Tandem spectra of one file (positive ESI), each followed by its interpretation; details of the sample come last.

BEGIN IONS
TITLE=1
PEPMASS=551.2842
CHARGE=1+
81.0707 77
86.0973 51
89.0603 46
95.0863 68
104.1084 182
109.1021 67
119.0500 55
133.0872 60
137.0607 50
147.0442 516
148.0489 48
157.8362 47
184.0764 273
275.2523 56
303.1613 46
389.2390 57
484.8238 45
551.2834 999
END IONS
By mass alone: 95.0863 C7H11+, 89.0603 C4H9O2+, 86.0973 C5H12N+. Formula: undetermined. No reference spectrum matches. Observed at 4.1 min.

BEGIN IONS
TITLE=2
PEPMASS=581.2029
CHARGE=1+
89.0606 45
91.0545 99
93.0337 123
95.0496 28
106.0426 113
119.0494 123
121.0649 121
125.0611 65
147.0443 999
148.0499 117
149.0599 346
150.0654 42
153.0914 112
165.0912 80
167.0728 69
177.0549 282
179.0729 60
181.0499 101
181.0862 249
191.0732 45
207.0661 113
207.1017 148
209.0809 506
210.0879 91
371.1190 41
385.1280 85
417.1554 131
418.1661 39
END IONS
Tentative composition C31H33O11+. Estimated probability 0.51. Observed at 4.1 min.
Assigned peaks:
  m/z 89.0606 C4H9O2+
  m/z 91.0545 C7H7+
  m/z 93.0337 C6H5O+
  m/z 119.0494 C8H7O+
  m/z 121.0649 C8H9O+
  m/z 147.0443 C9H7O2+
  m/z 149.0599 C9H9O2+
  m/z 153.0914 C9H13O2+
  m/z 165.0912 C10H13O2+
  m/z 177.0549 C10H9O3+
  m/z 181.0499 C9H9O4+
  m/z 181.0862 C10H13O3+
  m/z 207.0661 C11H11O4+
  m/z 207.1017 C12H15O3+
  m/z 209.0809 C11H13O4+
  m/z 385.1280 C21H21O7+ (C10H12O4 lost)
  m/z 417.1554 C22H25O8+ (C9H8O3 lost)

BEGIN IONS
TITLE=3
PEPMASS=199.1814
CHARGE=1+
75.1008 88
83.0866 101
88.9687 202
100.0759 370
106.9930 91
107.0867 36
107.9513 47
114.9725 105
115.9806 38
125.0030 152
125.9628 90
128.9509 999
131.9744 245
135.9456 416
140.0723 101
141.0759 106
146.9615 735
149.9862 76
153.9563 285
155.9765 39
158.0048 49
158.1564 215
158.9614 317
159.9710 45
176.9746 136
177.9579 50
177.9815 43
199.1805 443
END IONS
Tentative composition C11H23N2O+. This ion alone may not settle the call. Much of the strong signal is not assigned to this ion. Observed at 4.1 min.

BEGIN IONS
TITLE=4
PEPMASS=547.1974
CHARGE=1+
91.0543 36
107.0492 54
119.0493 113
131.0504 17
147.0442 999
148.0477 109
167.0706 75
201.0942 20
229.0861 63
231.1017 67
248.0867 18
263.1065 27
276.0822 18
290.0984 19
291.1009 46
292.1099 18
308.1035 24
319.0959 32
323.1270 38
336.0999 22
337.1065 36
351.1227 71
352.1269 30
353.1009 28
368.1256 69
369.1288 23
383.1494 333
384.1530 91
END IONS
Likely formula C31H30O9 ([M+H]+, ion C31H31O9+). Estimated probability 0.75. Observed at 4.1 min.
Assigned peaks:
  m/z 107.0492 C7H7O+
  m/z 119.0493 C8H7O+
  m/z 147.0442 C9H7O2+
  m/z 167.0706 C9H11O3+
  m/z 229.0861 C14H13O3+
  m/z 231.1017 C14H15O3+
  m/z 291.1009 C19H15O3+
  m/z 351.1227 C21H19O5+ (C10H12O4 lost)
  m/z 383.1494 C22H23O6+ (C9H8O3 lost)

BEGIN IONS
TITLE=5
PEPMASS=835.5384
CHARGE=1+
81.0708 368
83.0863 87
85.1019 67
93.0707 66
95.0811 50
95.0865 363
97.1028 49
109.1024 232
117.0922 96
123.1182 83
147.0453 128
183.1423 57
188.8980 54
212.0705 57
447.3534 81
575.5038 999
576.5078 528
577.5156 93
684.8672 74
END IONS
Likely formula C43H79O13P ([M+H]+, ion C43H80O13P+). Likely class: Glycerophospholipids. A better scan would help confirm this. Estimated probability 0.79. Observed at 4.1 min.
Assigned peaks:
  m/z 81.0708 C6H9+
  m/z 83.0863 C6H11+
  m/z 85.1019 C6H13+
  m/z 93.0707 C7H9+
  m/z 95.0865 C7H11+
  m/z 575.5038 C37H67O4+

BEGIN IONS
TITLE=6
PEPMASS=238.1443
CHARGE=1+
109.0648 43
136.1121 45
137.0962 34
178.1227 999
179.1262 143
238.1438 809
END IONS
Likely formula C13H19NO3 ([M+H]+, ion C13H20NO3+). Estimated probability 0.77. Observed at 4.1 min.
Assigned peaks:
  m/z 109.0648 C7H9O+ (C6H11NO2 lost)
  m/z 136.1121 C9H14N+ (C4H6O3 lost)
  m/z 178.1227 C11H16NO+ (C2H4O2 lost)
  m/z 238.1438 C13H20NO3+ (precursor)

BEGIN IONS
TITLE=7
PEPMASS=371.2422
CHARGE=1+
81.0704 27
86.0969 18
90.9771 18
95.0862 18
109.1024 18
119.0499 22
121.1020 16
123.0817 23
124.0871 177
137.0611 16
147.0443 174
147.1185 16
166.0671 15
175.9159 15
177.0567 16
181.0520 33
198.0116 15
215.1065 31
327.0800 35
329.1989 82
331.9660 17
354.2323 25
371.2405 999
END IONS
By mass alone: 124.0871 C6H10N3+, 121.1020 C9H13+, 95.0862 C7H11+, 86.0969 C5H12N+, 81.0704 C6H9+. Formula: undetermined. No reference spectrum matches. Observed at 4.1 min.

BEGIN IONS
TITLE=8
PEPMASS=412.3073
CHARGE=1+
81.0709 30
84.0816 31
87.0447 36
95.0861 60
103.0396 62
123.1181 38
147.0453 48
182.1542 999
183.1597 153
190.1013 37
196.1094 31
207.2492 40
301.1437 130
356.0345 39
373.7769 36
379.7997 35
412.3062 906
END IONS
By mass alone: 103.0396 C4H7O3+, 95.0861 C7H11+. Formula candidates: C23H42NO5+ (score 0.25, explains 47%). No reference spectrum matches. Observed at 4.1 min.

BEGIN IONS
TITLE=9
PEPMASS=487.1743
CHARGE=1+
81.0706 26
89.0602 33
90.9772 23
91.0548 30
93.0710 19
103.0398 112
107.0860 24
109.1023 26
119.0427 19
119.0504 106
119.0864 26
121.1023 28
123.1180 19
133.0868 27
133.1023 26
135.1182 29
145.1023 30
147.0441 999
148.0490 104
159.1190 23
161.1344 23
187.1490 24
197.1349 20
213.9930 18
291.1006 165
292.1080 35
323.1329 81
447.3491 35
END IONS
Likely formula C29H26O7 ([M+H]+, ion C29H27O7+). Estimated probability 0.78. Observed at 4.1 min.
Assigned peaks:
  m/z 103.0398 C4H7O3+
  m/z 147.0441 C9H7O2+
  m/z 291.1006 C19H15O3+ (C10H12O4 lost)

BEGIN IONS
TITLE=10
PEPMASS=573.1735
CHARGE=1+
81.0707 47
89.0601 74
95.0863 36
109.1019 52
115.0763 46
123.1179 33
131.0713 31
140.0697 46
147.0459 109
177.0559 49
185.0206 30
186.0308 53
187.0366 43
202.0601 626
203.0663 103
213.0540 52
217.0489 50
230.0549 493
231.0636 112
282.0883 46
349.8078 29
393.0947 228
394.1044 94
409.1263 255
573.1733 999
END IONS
Likely formula C30H30O10 ([M+Na]+, ion C30H30NaO10+). Estimated probability 0.71. Observed at 4.1 min.
Assigned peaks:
  m/z 81.0707 C6H9+
  m/z 89.0601 C4H9O2+
  m/z 95.0863 C7H11+
  m/z 109.1019 C8H13+
  m/z 115.0763 C6H11O2+
  m/z 131.0713 C6H11O3+
  m/z 185.0206 C9H6NaO3+
  m/z 187.0366 C9H8NaO3+
  m/z 202.0601 C10H11NaO3+•
  m/z 213.0540 C13H9O3+
  m/z 217.0489 C12H9O4+
  m/z 230.0549 C11H11NaO4+•
  m/z 231.0636 C11H12NaO4+
  m/z 393.0947 C20H18NaO7+ (C10H12O3 lost)
  m/z 573.1733 C30H30NaO10+ (precursor)

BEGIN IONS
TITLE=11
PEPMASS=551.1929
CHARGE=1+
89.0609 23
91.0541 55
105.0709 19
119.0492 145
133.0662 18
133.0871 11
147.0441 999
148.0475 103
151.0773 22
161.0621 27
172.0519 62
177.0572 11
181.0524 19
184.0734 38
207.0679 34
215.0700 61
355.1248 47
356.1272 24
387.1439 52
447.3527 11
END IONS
Tentative composition C30H31O10+. This ion alone may not settle the call. Estimated probability 0.75. Observed at 4.1 min.
Assigned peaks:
  m/z 91.0541 C7H7+
  m/z 119.0492 C8H7O+
  m/z 147.0441 C9H7O2+
  m/z 215.0700 C13H11O3+
  m/z 387.1439 C21H23O7+ (C9H8O3 lost)

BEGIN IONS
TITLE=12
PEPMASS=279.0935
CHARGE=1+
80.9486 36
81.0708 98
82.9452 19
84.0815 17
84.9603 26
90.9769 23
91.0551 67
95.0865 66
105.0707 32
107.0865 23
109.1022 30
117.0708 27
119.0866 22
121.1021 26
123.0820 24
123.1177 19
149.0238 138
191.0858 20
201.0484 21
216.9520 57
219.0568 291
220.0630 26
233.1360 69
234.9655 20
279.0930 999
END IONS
Composition C18H16OP+; not identified further. A better scan would help confirm this. Observed at 4.2 min.

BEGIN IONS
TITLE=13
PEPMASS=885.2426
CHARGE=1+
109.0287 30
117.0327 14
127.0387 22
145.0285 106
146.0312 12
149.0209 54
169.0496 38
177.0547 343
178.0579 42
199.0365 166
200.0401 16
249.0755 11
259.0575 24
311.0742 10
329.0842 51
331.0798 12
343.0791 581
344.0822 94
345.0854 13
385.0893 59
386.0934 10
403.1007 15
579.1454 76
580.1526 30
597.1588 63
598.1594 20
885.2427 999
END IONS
Tentatively COc1cc(C=CC(=O)OCC2OC(COC(C)=O)(OC3OC(COC(C)=O)C(O)C(OC(C)=O)C3OC(C)=O)C(OC(=O)C=Cc3ccc(O)c(OC)c3)C2O)ccc1O or a related isomer (C40H46O21, [M+Na]+). Estimated probability 0.53. Observed at 4.2 min.
Structure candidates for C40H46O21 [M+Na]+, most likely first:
  COc1cc(C=CC(=O)OCC2OC(COC(C)=O)(OC3OC(COC(C)=O)C(OC(C)=O)C(O)C3OC(C)=O)C(OC(=O)C=Cc3ccc(O)c(OC)c3)C2O)ccc1O (0.30)
  COc1cc(C=CC(=O)OCC2OC(COC(C)=O)(OC3OC(COC(C)=O)C(O)C(OC(C)=O)C3OC(C)=O)C(OC(=O)C=Cc3ccc(O)c(OC)c3)C2O)ccc1O (0.19)
  COc1cc(C=CC(=O)OCC2OC(COC(C)=O)(OC3OC(COC(C)=O)C(OC(C)=O)C(OC(C)=O)C3O)C(OC(=O)C=Cc3ccc(O)c(OC)c3)C2O)ccc1O (0.12)
  COc1cc(C=CC(=O)OCC2OC(CO)(OC3OC(COC(C)=O)C(OC(C)=O)C(OC(C)=O)C3OC(C)=O)C(OC(=O)C=Cc3ccc(O)c(OC)c3)C2O)ccc1O (0.06)
  other (0.33)
Assigned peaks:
  m/z 109.0287 C6H5O2+
  m/z 145.0285 C9H5O2+
  m/z 149.0209 C6H6NaO3+
  m/z 169.0496 C8H9O4+
  m/z 177.0547 C10H9O3+
  m/z 199.0365 C10H8NaO3+
  m/z 259.0575 C12H12NaO5+
  m/z 329.0842 C12H18NaO9+
  m/z 343.0791 C16H16NaO7+
  m/z 385.0893 C18H18NaO8+
  m/z 579.1454 C28H28NaO12+
  m/z 885.2427 C40H46NaO21+ (precursor)

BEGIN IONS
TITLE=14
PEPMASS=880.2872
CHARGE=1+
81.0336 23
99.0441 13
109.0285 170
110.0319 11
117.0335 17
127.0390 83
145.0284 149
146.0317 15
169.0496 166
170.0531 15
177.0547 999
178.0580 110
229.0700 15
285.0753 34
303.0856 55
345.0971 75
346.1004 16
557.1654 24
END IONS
Tentatively COc1cc(C=CC(=O)OCC2OC(COC(C)=O)(OC3OC(COC(C)=O)C(O)C(OC(C)=O)C3OC(C)=O)C(OC(=O)C=Cc3ccc(O)c(OC)c3)C2O)ccc1O or a related isomer (C40H46O21, [M+NH4]+). Estimated probability 0.53. Observed at 4.2 min.
Structure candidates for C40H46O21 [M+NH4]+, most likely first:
  COc1cc(C=CC(=O)OCC2OC(COC(C)=O)(OC3OC(COC(C)=O)C(OC(C)=O)C(O)C3OC(C)=O)C(OC(=O)C=Cc3ccc(O)c(OC)c3)C2O)ccc1O (0.30)
  COc1cc(C=CC(=O)OCC2OC(COC(C)=O)(OC3OC(COC(C)=O)C(O)C(OC(C)=O)C3OC(C)=O)C(OC(=O)C=Cc3ccc(O)c(OC)c3)C2O)ccc1O (0.19)
  COc1cc(C=CC(=O)OCC2OC(COC(C)=O)(OC3OC(COC(C)=O)C(OC(C)=O)C(OC(C)=O)C3O)C(OC(=O)C=Cc3ccc(O)c(OC)c3)C2O)ccc1O (0.09)
  other (0.42)
Assigned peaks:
  m/z 109.0285 C6H5O2+
  m/z 127.0390 C6H7O3+
  m/z 145.0284 C9H5O2+
  m/z 169.0496 C8H9O4+
  m/z 177.0547 C10H9O3+
  m/z 303.0856 C16H15O6+
  m/z 345.0971 C18H17O7+

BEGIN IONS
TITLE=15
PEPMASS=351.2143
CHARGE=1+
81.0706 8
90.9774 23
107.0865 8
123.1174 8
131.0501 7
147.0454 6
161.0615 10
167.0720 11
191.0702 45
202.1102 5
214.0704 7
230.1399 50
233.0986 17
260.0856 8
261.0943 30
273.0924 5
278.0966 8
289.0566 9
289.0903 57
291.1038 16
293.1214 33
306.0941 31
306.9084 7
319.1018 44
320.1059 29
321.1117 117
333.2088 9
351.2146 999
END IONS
Tentative composition C18H32NaO5+. The call may need more than this one scan. Observed at 4.2 min.

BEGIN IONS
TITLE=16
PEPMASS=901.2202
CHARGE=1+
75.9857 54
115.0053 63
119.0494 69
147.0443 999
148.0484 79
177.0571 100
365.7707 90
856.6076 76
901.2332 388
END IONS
Tentatively COc1cc(C=CC(=O)OCC2OC(COC(C)=O)(OC3OC(COC(C)=O)C(O)C(OC(C)=O)C3OC(C)=O)C(OC(=O)C=Cc3ccc(O)c(OC)c3)C2O)ccc1O or a related isomer (C40H46O21, [M+K]+). This ion alone may not settle the call. Estimated probability 0.51. Observed at 4.2 min.
Assigned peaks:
  m/z 119.0494 C8H7O+
  m/z 147.0443 C9H7O2+

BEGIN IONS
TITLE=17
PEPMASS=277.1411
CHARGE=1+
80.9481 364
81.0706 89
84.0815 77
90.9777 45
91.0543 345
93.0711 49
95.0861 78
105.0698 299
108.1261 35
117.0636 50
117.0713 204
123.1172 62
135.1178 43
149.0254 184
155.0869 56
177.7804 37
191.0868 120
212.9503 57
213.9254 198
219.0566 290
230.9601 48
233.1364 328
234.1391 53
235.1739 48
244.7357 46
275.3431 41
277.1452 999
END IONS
By mass alone: 123.1172 C9H15+, 105.0698 C8H9+, 95.0861 C7H11+, 91.0543 C7H7+, 84.0815 C5H10N+, 81.0706 C6H9+. Formula: undetermined. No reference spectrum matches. Observed at 4.2 min.

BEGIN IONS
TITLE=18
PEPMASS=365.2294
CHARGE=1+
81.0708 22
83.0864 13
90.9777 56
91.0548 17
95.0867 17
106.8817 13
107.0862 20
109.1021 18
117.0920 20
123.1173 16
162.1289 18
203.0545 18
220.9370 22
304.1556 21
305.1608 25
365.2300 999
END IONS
By mass alone: 123.1173 C9H15+, 107.0862 C8H11+, 91.0548 C7H7+. Formula: undetermined. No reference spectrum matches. Observed at 4.2 min.

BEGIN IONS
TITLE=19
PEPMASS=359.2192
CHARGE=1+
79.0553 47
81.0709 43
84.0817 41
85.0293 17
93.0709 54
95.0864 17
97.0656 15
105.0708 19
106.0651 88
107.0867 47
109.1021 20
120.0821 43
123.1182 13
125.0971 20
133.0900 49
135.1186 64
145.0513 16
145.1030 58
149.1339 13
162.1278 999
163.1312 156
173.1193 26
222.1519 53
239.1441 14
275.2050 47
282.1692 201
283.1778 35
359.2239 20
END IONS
Composition C20H32NaO4+; not identified further. This ion alone may not settle the call. Much of the strong signal is not assigned to this ion. Observed at 4.2 min.

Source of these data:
Species: Zea mays with Bacillus subtilis
MS platform: Q-Exactive
Preparation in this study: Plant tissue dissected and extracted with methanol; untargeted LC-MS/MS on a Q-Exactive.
Material: corn plant tissue
Treatment: Bacillus subtilis inoculation
Extract: methanol
Project: Corn-Bacillus Interaction V
